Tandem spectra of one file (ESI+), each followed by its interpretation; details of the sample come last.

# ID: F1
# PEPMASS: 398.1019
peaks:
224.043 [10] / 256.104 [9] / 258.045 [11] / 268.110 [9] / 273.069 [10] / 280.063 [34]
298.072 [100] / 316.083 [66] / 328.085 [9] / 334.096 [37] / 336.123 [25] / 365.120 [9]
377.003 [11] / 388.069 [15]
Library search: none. Tentative formulas, best first: C16H20N3O7S+ 0.59. Top candidate: [M+H]+ of C16H19N3O7S. Under C16H20N3O7S+: fragments: 328.085 C14H18NO6S+, 316.083 C13H18NO6S+, 280.063 C13H14NO4S+, 273.069 C14H13N2O2S+, 268.110 C12H18N3O2S+. Observed at 303 s.

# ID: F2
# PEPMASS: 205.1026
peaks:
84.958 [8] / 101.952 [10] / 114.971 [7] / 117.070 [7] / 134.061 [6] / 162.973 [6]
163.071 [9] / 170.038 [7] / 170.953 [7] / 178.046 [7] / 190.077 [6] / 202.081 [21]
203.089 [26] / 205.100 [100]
Best ion formula, uncertain: C16H13+. A better scan would help confirm this. Observed at 261 s.

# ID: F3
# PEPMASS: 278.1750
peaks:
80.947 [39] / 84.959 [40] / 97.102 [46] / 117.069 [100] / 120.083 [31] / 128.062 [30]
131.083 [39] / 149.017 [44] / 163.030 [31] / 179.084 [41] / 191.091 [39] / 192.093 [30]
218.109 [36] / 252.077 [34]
Best ion formula, uncertain: C16H24NO3+. Observed at 350 s.

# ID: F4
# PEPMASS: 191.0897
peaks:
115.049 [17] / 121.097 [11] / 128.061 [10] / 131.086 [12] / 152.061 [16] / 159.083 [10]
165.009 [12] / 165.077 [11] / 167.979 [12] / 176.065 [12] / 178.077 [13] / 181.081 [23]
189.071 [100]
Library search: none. Formula: undetermined. Low-mass fragments fit 131.086 C10H11+, 115.049 C4H7N2O2+. Observed at 261 s.

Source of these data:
Study organism: Homo sapiens
Mass spectrometer: maXis
Preparation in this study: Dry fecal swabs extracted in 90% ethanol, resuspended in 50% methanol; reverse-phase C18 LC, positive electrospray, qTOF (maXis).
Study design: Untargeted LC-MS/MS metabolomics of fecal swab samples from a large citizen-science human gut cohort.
Title: AmericanGut3K dataset
